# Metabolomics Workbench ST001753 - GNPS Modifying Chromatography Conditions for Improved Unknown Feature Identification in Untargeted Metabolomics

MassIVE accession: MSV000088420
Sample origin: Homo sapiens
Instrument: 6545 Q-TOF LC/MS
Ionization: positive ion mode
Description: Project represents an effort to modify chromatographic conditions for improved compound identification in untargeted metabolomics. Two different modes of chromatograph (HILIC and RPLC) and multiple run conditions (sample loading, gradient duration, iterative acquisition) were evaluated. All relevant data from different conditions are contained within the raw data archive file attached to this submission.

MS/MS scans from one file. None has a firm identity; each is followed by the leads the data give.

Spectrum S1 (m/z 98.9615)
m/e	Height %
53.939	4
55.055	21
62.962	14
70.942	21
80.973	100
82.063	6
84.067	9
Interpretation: Reads as inorganic or metal-containing ion.

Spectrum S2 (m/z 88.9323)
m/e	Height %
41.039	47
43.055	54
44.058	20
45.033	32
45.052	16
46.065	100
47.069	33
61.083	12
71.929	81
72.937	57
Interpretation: Likely iron adduct ion: FeHO2+.

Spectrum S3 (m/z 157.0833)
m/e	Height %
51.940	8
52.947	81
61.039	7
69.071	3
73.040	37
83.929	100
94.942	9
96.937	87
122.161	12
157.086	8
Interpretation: Reads as inorganic or metal-containing ion.

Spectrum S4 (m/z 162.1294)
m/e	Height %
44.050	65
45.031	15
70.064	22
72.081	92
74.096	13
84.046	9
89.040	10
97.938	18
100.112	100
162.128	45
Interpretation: Low-mass fragments fit 100.112 C6H14N+, 74.096 C4H12N+, 44.050 C2H6N+. No formula scored well. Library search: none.

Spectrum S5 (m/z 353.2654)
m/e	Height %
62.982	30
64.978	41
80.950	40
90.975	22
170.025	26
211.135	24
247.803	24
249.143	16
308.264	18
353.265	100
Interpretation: No formula scored well. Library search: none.

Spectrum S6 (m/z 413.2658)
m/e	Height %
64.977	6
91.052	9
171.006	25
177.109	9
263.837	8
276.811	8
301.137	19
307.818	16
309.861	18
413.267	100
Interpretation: Tentative composition C24H38NaO4+.

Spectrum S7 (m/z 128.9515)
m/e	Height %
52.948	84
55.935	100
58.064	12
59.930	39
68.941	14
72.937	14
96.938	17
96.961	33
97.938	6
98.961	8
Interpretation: Reads as inorganic or metal-containing ion.

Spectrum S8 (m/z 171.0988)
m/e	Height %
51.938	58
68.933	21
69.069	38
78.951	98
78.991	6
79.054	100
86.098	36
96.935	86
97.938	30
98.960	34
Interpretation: Low-mass fragments fit 69.069 C5H9+. No formula scored well. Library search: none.

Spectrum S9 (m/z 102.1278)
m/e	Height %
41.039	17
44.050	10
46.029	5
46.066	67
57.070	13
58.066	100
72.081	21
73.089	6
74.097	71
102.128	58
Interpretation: [M+H]+ of C6H15N, probably Triethylamine, CCN(CC)CC. Class: Organonitrogen compounds.
Annotated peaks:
  102.128 = C6H16N+ precursor
  74.097 = C4H12N+
  72.081 = C4H10N+
  58.066 = C3H8N+
  57.070 = C4H9+
  46.066 = C2H8N+
  41.039 = C3H5+
Candidates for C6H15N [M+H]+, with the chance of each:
  0.80 Triethylamine, CCN(CC)CC
  0.20 not listed

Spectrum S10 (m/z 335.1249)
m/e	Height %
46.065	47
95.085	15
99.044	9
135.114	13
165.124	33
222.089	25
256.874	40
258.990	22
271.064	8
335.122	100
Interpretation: Low-mass fragments fit 99.044 C5H7O2+, 95.085 C7H11+, 46.065 C2H8N+. No formula scored well. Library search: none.

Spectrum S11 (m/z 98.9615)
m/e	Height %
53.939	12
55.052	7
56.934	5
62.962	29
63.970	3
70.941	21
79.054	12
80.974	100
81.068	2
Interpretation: Reads as inorganic or metal-containing ion.

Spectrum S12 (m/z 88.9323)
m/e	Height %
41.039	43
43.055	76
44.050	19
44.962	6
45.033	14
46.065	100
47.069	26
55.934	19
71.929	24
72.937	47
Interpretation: Likely iron adduct ion: FeHO2+.

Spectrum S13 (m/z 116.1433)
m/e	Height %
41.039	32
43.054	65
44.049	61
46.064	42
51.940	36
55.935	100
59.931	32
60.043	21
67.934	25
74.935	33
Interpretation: C7H18N+; most likely C7H17N as [M+H]+. No structure assigned. Much of the strong signal is not assigned to this ion.

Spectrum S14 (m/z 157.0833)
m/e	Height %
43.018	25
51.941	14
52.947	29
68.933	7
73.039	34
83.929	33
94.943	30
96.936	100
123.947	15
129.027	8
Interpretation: Reads as inorganic or metal-containing ion.

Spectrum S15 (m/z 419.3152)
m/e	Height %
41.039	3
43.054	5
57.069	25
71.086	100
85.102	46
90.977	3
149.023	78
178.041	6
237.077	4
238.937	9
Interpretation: Tentative formulas, best first: C26H43O4+ (score 0.83, explains 68%). The first would be C26H42O4 as [M+H]+. Under C26H43O4+: peaks explained: 149.023 C8H5O3+, 85.102 C6H13+, 71.086 C5H11+, 57.069 C4H9+, 43.054 C3H7+. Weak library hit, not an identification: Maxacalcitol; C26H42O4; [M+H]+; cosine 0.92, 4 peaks.
